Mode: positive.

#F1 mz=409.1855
107.086,9.2 = C8H11+
109.065,6.7 = C7H9O+
119.086,7.9 = C9H11+
123.081,7.6 = C8H11O+
133.101,7.9 = C10H13+
145.101,7.0 = C11H13+
157.101,8.4 = C12H13+
173.097,7.1 = C12H13O+
187.112,7.5 = C13H15O+
213.128,6.8 = C15H17O+
215.107,9.2 = C14H15O2+
229.122,7.3 = C15H17O2+
267.139,8.9 = C18H19O2+
285.148,8.6 = C18H21O3+
299.128,8.6 = C18H19O4+
299.164,8.6 = C19H23O3+
303.123,7.0 = C17H19O5+
313.143,7.0 = C19H21O4+
327.160,14.4 = C20H23O4+
331.153,19.3 = C19H23O5+
345.133,9.1 = C19H21O6+
345.170,13.0 = C20H25O5+
363.183,11.9
373.165,10.9 = C21H25O6+
377.159,33.1 = C20H25O7+
391.137,12.4
391.180,15.3
409.184,100.0 = C21H29O8+ (precursor)
Interpretation: Likely formula C21H28O8 ([M+H]+, ion C21H29O8+). This scan alone may not settle the call. RT 351 s.

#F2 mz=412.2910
87.081,5.6 = C5H11O+
89.060,31.7 = C4H9O2+
97.065,17.5 = C6H9O+
101.060,100.0 = C5H9O2+
103.076,75.9 = C5H11O2+
115.076,77.5 = C6H11O2+
117.055,10.7 = C5H9O3+
117.091,19.8 = C6H13O2+
145.087,5.5 = C7H13O3+
147.102,14.3 = C7H15O3+
159.102,7.4 = C8H15O3+
161.117,22.2 = C8H17O3+
205.143,9.1 = C10H21O4+
219.159,6.3 = C11H23O4+
271.134,7.4
285.149,8.8
303.159,5.9
313.143,8.6
317.138,5.7
331.154,19.0
341.139,5.1
349.165,10.5
359.149,14.1
359.187,5.2
371.147,4.9
377.159,30.9
395.172,16.4
412.291,13.2 = C19H42NO8+ (precursor)
Interpretation: Likely formula C19H38O8 ([M+NH4]+, ion C19H42NO8+). RT 352 s.

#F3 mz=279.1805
85.065,2.7
87.044,19.8 = C4H7O2+
119.086,2.4
133.101,2.9
135.081,2.5
137.060,8.3 = C8H9O2+
145.086,100.0 = C7H13O3+
159.117,2.8
163.076,3.0
173.096,2.8
173.133,2.5
175.112,5.4 = C12H15O+
177.091,3.6
187.112,2.5
191.107,2.2
193.123,4.2 = C12H17O2+
195.102,2.2
201.127,2.7
215.108,3.1
219.101,3.0
219.138,3.5
221.117,3.3
223.097,2.3
233.117,3.5
233.154,4.1
243.138,3.1
261.113,3.7
261.149,6.7
Interpretation: Likely formula C13H26O6 ([M+H]+, ion C13H27O6+). RT 353 s.

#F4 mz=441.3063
75.044,28.6 = C3H7O2+
85.065,6.8 = C5H9O+
87.045,9.3 = C4H7O2+
89.060,96.9 = C4H9O2+
91.113,6.0
95.049,5.8 = C6H7O+
97.065,12.2 = C6H9O+
99.081,10.2 = C6H11O+
101.060,22.2 = C5H9O2+
103.075,100.0 = C5H11O2+
107.086,6.4 = C8H11+
109.065,7.8 = C7H9O+
113.060,11.7 = C6H9O2+
115.076,25.7 = C6H11O2+
117.091,29.8 = C6H13O2+
133.086,45.9 = C6H13O3+
135.080,6.1 = C9H11O+
147.102,32.8 = C7H15O3+
149.096,6.3 = C10H13O+
151.075,7.0 = C9H11O2+
161.118,22.2 = C8H17O3+
163.075,5.8 = C10H11O2+
173.118,15.0 = C9H17O3+
175.133,5.7 = C9H19O3+
191.128,18.2 = C9H19O4+
205.143,10.6 = C10H21O4+
249.169,5.6 = C12H25O5+
406.157,7.6
Interpretation: Likely formula C21H44O9 ([M+H]+, ion C21H45O9+). Class: Organooxygen compounds. RT 353 s.

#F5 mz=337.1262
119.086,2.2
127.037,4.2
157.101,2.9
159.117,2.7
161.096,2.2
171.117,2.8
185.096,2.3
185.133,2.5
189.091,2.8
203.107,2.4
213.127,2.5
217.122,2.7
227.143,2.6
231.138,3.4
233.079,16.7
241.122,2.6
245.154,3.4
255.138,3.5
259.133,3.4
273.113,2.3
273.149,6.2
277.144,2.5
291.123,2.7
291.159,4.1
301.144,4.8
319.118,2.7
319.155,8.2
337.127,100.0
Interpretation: Reads as calcium adduct ion (CaC15H25N2O2S+). RT 353 s.

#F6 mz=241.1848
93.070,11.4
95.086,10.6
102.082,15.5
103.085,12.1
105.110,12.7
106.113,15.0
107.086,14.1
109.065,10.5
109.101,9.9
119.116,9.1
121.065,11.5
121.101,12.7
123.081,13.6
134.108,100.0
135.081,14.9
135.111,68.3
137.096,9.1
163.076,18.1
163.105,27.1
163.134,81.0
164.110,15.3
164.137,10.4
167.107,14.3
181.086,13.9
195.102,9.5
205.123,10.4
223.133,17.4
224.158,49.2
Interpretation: Losses from the precursor: NH3 to 224.158. Formula: undetermined. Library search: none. RT 355 s.

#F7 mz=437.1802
83.049,4.3 = C5H7O+
93.070,4.3 = C7H9+
95.049,3.7 = C6H7O+
105.070,5.0 = C8H9+
107.086,4.8 = C8H11+
109.065,4.9 = C7H9O+
119.086,4.3 = C9H11+
123.081,3.8 = C8H11O+
131.086,3.6 = C10H11+
135.081,4.7 = C9H11O+
145.101,4.9 = C11H13+
161.096,4.1 = C11H13O+
173.096,4.2 = C12H13O+
175.112,4.4 = C12H15O+
177.091,4.3 = C11H13O2+
257.118,3.8 = C16H17O3+
265.112,7.3
285.148,4.1 = C18H21O3+
313.144,6.0 = C19H21O4+
355.154,5.3 = C21H23O5+
373.165,6.5 = C21H25O6+
375.180,4.8 = C21H27O6+
377.161,4.2 = C20H25O7+
391.174,22.3 = C21H27O7+
401.157,8.2
402.160,3.9
419.167,11.2
437.179,100.0 = C22H29O9+ (precursor)
Interpretation: Tentative composition C22H29O9+. RT 356 s.

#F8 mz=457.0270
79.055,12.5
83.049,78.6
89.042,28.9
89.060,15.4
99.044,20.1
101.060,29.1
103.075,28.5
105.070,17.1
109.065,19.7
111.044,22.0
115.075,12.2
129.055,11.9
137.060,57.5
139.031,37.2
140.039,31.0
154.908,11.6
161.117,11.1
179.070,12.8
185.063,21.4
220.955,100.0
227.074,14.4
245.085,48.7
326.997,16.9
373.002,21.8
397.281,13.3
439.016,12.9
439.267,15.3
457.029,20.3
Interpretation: Losses from the precursor: H2O to 439.016. Fragments with one fitting formula: 161.117 C8H17O3+, 137.060 C8H9O2+, 129.055 C6H9O3+, 115.075 C6H11O2+, 111.044 C6H7O2+, 109.065 C7H9O+, 105.070 C8H9+, 103.075 C5H11O2+, 101.060 C5H9O2+, 99.044 C5H7O2+, 89.060 C4H9O2+, 83.049 C5H7O+, 79.055 C6H7+. Possible markers: 89.060 (polyethylene glycol unit). Formula: undetermined. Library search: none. RT 358 s.

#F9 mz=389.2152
83.049,0.6
93.070,0.6
100.112,0.9
107.086,0.6
109.065,0.5
119.086,0.6
210.149,0.6
273.167,0.7 = C12H26NaO5+
297.149,0.6
317.195,2.4 = C16H29O6+
325.144,0.6
325.180,0.7
331.176,0.9
331.210,16.3 = C15H32NaO6+
343.155,0.7
343.192,0.7
353.175,0.7
371.146,1.5
371.189,1.3
389.215,100.0 = C17H34NaO8+ (precursor)
Interpretation: Likely formula C17H34O8 ([M+Na]+, ion C17H34NaO8+). RT 358 s.
Possible structures for C17H34O8 [M+Na]+ (probability): 23% CCCCOCCOCCOCCOCCOCCOCCC(=O)O; 7% CC(O)COC(C)COC(C)COC(C)COC(C)COCC(=O)O (in silico); 70% not listed

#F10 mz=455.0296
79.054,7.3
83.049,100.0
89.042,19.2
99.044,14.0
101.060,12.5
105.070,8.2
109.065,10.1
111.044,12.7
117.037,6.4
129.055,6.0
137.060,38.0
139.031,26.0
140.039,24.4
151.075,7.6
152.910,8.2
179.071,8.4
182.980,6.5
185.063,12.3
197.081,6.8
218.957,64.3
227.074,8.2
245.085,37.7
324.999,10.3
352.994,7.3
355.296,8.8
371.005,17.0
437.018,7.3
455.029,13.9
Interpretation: Fragments with one fitting formula: 129.055 C6H9O3+, 111.044 C6H7O2+, 109.065 C7H9O+, 105.070 C8H9+, 101.060 C5H9O2+, 99.044 C5H7O2+, 83.049 C5H7O+, 79.054 C6H7+. Formula: undetermined. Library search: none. RT 359 s.

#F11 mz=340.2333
87.044,8.7 = C4H7O2+
103.075,4.1 = C5H11O2+
117.091,7.6 = C6H13O2+
131.070,35.6 = C6H11O3+
145.086,100.0 = C7H13O3+
189.112,4.9
259.133,3.5
277.144,4.8
287.128,2.3
305.139,8.2
305.175,2.9
317.113,14.4
323.149,7.6
323.209,8.0
335.124,2.5
Interpretation: Likely formula C15H30O7 ([M+NH4]+, ion C15H34NO7+). This scan alone may not settle the call. RT 361 s.

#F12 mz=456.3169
75.044,30.5 = C3H7O2+
83.049,17.2 = C5H7O+
87.044,12.7 = C4H7O2+
89.060,73.1 = C4H9O2+
97.065,29.4 = C6H9O+
99.044,9.1 = C5H7O2+
99.080,9.7 = C6H11O+
101.060,100.0 = C5H9O2+
103.075,73.5 = C5H11O2+
113.060,14.0 = C6H9O2+
115.075,88.6 = C6H11O2+
117.054,11.5 = C5H9O3+
117.091,18.5 = C6H13O2+
131.070,29.9 = C6H11O3+
133.086,24.6 = C6H13O3+
137.060,14.0 = C8H9O2+
147.102,32.2 = C7H15O3+
161.117,27.8 = C8H17O3+
173.117,17.0 = C9H17O3+
205.143,10.4 = C10H21O4+
218.957,10.8
219.961,9.1
245.084,11.6
357.170,13.8
375.183,14.3
403.176,20.6
421.145,11.2
421.193,18.7
Interpretation: Likely formula C21H42O9 ([M+NH4]+, ion C21H46NO9+). This scan alone may not settle the call. RT 361 s.

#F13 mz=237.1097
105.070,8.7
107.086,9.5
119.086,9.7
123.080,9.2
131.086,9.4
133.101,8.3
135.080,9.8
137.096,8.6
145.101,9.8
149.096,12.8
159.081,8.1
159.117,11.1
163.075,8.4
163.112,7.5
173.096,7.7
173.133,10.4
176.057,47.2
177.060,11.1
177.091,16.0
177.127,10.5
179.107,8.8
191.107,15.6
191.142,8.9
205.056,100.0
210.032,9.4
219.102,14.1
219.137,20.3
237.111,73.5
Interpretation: Tentative composition C11H18NaO4+. This scan alone may not settle the call. Much of the strong signal is not assigned to this ion. RT 362 s.

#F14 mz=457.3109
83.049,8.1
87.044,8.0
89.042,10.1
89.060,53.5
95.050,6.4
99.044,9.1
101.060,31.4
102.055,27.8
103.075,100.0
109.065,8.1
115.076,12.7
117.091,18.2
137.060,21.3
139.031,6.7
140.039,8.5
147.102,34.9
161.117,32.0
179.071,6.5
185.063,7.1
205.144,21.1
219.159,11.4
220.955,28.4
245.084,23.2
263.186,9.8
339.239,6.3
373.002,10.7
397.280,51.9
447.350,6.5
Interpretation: Fragments with one fitting formula: 161.117 C8H17O3+, 147.102 C7H15O3+, 117.091 C6H13O2+, 115.076 C6H11O2+, 109.065 C7H9O+, 103.075 C5H11O2+, 102.055 C4H8NO2+, 101.060 C5H9O2+, 99.044 C5H7O2+, 95.050 C6H7O+, 89.060 C4H9O2+, 87.044 C4H7O2+, 83.049 C5H7O+. Possible markers: 89.060 (polyethylene glycol unit). Formula: undetermined. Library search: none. RT 362 s.

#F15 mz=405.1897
93.070,2.8 = C7H9+
95.049,2.8 = C6H7O+
95.086,2.6 = C7H11+
105.070,3.0 = C8H9+
119.086,3.4 = C9H11+
123.080,2.6 = C8H11O+
135.081,2.9 = C9H11O+
157.101,2.6 = C12H13+
159.081,2.5 = C11H11O+
159.117,2.6 = C12H15+
189.091,2.7 = C12H13O2+
225.128,2.6 = C16H17O+
281.154,3.5 = C19H21O2+
299.165,2.6 = C19H23O3+
313.144,3.0 = C19H21O4+
323.164,3.7 = C21H23O3+
341.138,3.4 = C20H21O5+
341.175,6.4 = C21H25O4+
343.153,2.9
347.147,3.4
359.149,3.9 = C20H23O6+
359.187,3.6 = C21H27O5+
361.163,6.7
369.168,4.5
387.142,4.8
387.180,11.3 = C22H27O6+
387.234,7.3
405.190,100.0 = C22H29O7+ (precursor)
Interpretation: Tentative composition C22H29O7+. RT 362 s.

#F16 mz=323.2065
95.049,9.2 = C6H7O+
109.065,10.1 = C7H9O+
117.091,14.0 = C6H13O2+
119.086,9.7 = C9H11+
131.070,100.0 = C6H11O3+
145.086,21.7 = C7H13O3+
145.101,11.2 = C11H13+
157.101,9.9 = C12H13+
161.096,10.1 = C11H13O+
171.117,11.3 = C13H15+
175.112,11.0 = C12H15O+
177.091,9.4 = C11H13O2+
185.132,9.5
189.127,9.4 = C13H17O+
199.112,10.9
203.107,12.0
213.127,12.4
217.122,12.8
231.139,15.2
241.122,9.8
245.117,14.1
259.133,21.8
259.170,9.7
277.143,16.7
287.128,15.8
287.164,14.1
305.139,27.7
305.175,15.1
Interpretation: Tentative composition C15H31O7+. RT 365 s.

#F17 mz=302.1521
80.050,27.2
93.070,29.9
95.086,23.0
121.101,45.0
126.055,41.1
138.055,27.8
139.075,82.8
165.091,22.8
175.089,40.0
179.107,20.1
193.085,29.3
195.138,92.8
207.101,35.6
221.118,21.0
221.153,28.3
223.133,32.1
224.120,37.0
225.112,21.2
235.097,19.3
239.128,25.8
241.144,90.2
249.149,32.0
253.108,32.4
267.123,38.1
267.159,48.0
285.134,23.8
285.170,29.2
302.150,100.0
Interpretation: Tentative formulas, best first: C14H25NO4P+ (score 0.75, explains 81%). Top candidate: [M+H]+ of C14H24NO4P. Assuming C14H25NO4P+: main product ions: 121.101 C9H13+, 95.086 C7H11+, 93.070 C7H9+, 80.050 C5H6N+. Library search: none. RT 366 s.

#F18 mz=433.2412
83.049,0.6
93.070,0.7 = C7H9+
95.049,1.0 = C6H7O+
95.085,0.6
97.065,0.7
105.070,0.6
107.086,0.8 = C8H11+
109.065,0.9 = C7H9O+
119.086,0.7 = C9H11+
123.080,0.7 = C8H11O+
133.101,0.7
145.101,1.0 = C11H13+
157.100,0.7 = C12H13+
183.117,0.7
225.129,0.7
309.149,0.6
317.194,0.8 = C14H30NaO6+
341.174,0.7
351.159,0.7
355.154,0.7
361.220,1.4 = C16H34NaO7+
369.167,1.4
371.186,0.9
375.236,17.0 = C17H36NaO7+
389.157,0.7
397.166,1.0
415.177,2.3
433.241,100.0 = C19H38NaO9+ (precursor)
Interpretation: Likely formula C19H38O9 ([M+Na]+, ion C19H38NaO9+). Class: Carboxylic acids and derivatives. This scan alone may not settle the call. RT 366 s.
Possible structures for C19H38O9 [M+Na]+ (probability): 29% CCCCOCCOCCOCCOCCOCCOCCOCCC(=O)O; 8% CCC(C)COCCOCCOCCOCCOCCOCCOCC(=O)O; 63% not listed

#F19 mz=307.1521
109.065,3.2 = C7H9O+
119.086,2.7 = C9H11+
121.101,2.7 = C9H13+
145.101,3.5 = C11H13+
157.101,3.2 = C12H13+
159.117,3.8 = C12H15+
171.117,3.7 = C13H15+
173.096,3.8 = C12H13O+
173.133,3.3 = C13H17+
187.112,4.3 = C13H15O+
201.127,4.2 = C14H17O+
205.122,2.7 = C13H17O2+
215.107,3.9 = C14H15O2+
215.142,3.4 = C15H19O+
219.136,2.7 = C12H20NaO2+
229.122,4.2 = C15H17O2+
243.102,2.8
243.138,6.6
247.132,4.7 = C15H19O3+
249.110,4.3 = C12H18NaO4+
261.115,3.5
261.148,6.1
271.133,4.8
271.169,3.0
289.108,4.1
289.143,13.3
289.180,6.1
307.152,100.0 = C15H24NaO5+ (precursor)
Interpretation: Tentative composition C15H24NaO5+. This scan alone may not settle the call. RT 368 s.

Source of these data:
Source given for the study: environmental samples
Instrument: Q Exactive
Preparation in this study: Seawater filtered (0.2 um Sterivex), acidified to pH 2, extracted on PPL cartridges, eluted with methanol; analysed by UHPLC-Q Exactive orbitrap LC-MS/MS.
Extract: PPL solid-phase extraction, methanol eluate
Setting: dark incubation experiment
Time: initial
Material: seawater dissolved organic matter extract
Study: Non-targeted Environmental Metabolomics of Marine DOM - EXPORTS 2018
